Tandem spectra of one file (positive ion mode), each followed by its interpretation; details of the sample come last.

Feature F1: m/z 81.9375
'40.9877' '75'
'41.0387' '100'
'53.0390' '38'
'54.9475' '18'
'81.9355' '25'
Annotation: No formula scored well. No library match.

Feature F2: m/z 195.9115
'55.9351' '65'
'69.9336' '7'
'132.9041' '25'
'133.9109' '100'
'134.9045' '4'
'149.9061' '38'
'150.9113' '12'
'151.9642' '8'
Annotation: Reads as inorganic or metal-containing ion. Estimated probability 0.80.

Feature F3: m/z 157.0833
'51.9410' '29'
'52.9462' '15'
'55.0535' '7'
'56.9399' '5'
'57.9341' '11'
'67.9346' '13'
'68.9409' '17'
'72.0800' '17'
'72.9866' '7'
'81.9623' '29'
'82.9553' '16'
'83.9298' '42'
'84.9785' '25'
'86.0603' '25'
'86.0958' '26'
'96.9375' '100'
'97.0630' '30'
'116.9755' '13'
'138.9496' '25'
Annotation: Precursor loses C2H4O2 to 97.0630. Low-mass fragments fit 86.0603 C4H8NO+, 55.0535 C4H7+. No formula scored well. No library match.

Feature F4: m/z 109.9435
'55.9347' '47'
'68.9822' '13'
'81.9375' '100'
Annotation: Reads as inorganic or metal-containing ion. Estimated probability 0.80.

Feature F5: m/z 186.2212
'41.0405' '5'
'43.0530' '9'
'44.0456' '6'
'55.9351' '17'
'56.9423' '7'
'57.0701' '84' C4H9+ loss of C8H19N
'69.9428' '15'
'74.0966' '18' C4H12N+ loss of C8H16
'87.0603' '4'
'87.9414' '11'
'96.9655' '9'
'101.9389' '6'
'113.9628' '10'
'116.0666' '5'
'128.1443' '20'
'130.1596' '35' C8H20N+ loss of C4H8
'140.1406' '14'
'140.9109' '6'
'141.8602' '6'
'145.8946' '9'
'154.9173' '7'
'186.2201' '100' precursor
Annotation: Ion formula probably C12H28N+. The call may need more than this one scan. Estimated probability 0.68.

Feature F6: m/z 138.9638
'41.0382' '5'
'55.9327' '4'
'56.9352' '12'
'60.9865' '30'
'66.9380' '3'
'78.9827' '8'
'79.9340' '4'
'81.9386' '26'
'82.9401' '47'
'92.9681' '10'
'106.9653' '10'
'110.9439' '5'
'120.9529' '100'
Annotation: Reads as inorganic or metal-containing ion. Estimated probability 0.80.

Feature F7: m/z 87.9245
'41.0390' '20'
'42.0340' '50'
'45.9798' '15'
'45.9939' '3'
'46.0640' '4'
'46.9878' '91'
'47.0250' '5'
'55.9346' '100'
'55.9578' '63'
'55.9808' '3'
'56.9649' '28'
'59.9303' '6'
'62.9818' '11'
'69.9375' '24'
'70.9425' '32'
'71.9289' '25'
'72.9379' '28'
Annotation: Reads as inorganic or metal-containing ion. Estimated probability 0.80.

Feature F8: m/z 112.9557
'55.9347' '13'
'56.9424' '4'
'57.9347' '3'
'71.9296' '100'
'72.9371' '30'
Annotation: Reads as inorganic or metal-containing ion. Estimated probability 0.80.

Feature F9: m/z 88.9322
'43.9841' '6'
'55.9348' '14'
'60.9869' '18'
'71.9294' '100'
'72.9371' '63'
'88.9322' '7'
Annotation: Reads as inorganic or metal-containing ion. Estimated probability 0.80.

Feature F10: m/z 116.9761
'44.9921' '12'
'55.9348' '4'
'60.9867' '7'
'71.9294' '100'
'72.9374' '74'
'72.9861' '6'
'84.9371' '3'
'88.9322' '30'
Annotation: Reads as inorganic or metal-containing ion. Estimated probability 0.80.

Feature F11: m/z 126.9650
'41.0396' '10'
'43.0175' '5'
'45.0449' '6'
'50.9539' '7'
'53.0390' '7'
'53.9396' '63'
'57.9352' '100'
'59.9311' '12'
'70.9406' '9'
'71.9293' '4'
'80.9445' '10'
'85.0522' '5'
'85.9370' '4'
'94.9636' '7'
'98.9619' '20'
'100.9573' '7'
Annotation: Reads as inorganic or metal-containing ion. Estimated probability 0.80.

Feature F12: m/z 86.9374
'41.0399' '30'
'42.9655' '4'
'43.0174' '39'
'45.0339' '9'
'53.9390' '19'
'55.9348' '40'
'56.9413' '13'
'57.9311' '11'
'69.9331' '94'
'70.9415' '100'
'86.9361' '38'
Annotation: No formula scored well. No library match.

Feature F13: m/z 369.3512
'41.0389' '13' C3H5+
'79.0537' '9' C6H7+
'81.0700' '18' C6H9+
'85.1012' '10' C6H13+
'95.0859' '18' C7H11+
'105.0699' '10' C8H9+
'109.1018' '23' C8H13+
'118.9123' '8'
'121.1002' '6' C9H13+
'123.1169' '21' C9H15+
'123.9997' '7'
'133.1010' '12' C10H13+
'135.1169' '21' C10H15+
'137.0972' '6'
'137.1306' '12'
'147.1171' '22' C11H15+
'149.1321' '11' C11H17+
'161.1316' '57' C12H17+
'163.1496' '13'
'173.1299' '8'
'177.1627' '8' C13H21+ loss of C14H24
'189.1619' '17'
'193.1905' '7'
'203.1799' '7'
'215.1797' '13' C16H23+ loss of C11H22
'217.1949' '9' C16H25+ loss of C11H20
'233.2289' '7'
'243.2026' '7'
'245.2206' '7'
'248.2401' '8'
'257.2259' '6' C19H29+ loss of C8H16
'258.2276' '7'
'259.2392' '22'
'265.7963' '9'
'287.2686' '14'
'369.3497' '100' precursor
Annotation: Likely Cholesterol, CC(C)CCCC(C)C1CCC2C3CC=C4CC(O)CCC4(C)C3CCC12C or a close isomer (C27H46O, [M+H-H2O]+). Estimated probability 0.87.
Candidates, with the chance of each: Cholesterol, CC(C)CCCC(C)C1CCC2C3CC=C4CC(O)CCC4(C)C3CCC12C as [M+H-H2O]+, p=0.26; CCCCCCC(C)C1CCC2C3CC=C4CC(O)CCC4(C)C3CCC12C as [M+H-H2O]+, p=0.08; CC(C)CCCCCC1CCC2C3CC=C4CC(O)CCC4(C)C3CCC12C as [M+H-H2O]+, p=0.07; CC(C)=CCCC(C)C1CCC2C3CC=C4CCCCC4(C)C3CCC12C as [M+H]+, p=0.05; CC(CCC(C)(C)C)C1CCC2C3CC=C4CC(O)CCC4(C)C3CCC12C as [M+H-H2O]+, p=0.04; not listed, p=0.50

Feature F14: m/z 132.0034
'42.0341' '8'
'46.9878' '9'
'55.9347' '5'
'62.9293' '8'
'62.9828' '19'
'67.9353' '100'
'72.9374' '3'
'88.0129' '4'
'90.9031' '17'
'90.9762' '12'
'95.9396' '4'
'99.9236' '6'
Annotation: Reads as inorganic or metal-containing ion. Estimated probability 0.80.

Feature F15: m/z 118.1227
'44.0500' '44' C2H6N+ loss of C4H10O
'44.9919' '4'
'45.0342' '18' C2H5O+ loss of C4H11N
'55.9345' '9'
'58.0655' '69' C3H8N+ loss of C3H8O
'59.0733' '100'
'67.9354' '7'
'68.9420' '6'
'71.9294' '29'
'72.0809' '33' C4H10N+ loss of C2H6O
'72.9372' '75'
'73.9377' '8'
'74.0967' '13' C4H12N+ loss of C2H4O
'85.9380' '6'
'89.9391' '7'
'100.1116' '22' C6H14N+ loss of H2O
'118.1209' '6'
Annotation: [M+H]+ of C6H15NO, probably N,N-Diethylethanolamine, CCN(CC)CCO. Class: Organonitrogen compounds. Estimated probability 0.84.
Candidates for C6H15NO [M+H]+, with the chance of each: N,N-Diethylethanolamine, CCN(CC)CCO, p=0.84; not listed, p=0.16

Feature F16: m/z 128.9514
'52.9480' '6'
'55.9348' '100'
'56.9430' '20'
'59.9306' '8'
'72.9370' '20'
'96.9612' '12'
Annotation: Reads as inorganic or metal-containing ion. Estimated probability 0.80.

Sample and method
Organism: Homo sapiens
Instrument: 6545 Q-TOF LC/MS
Project: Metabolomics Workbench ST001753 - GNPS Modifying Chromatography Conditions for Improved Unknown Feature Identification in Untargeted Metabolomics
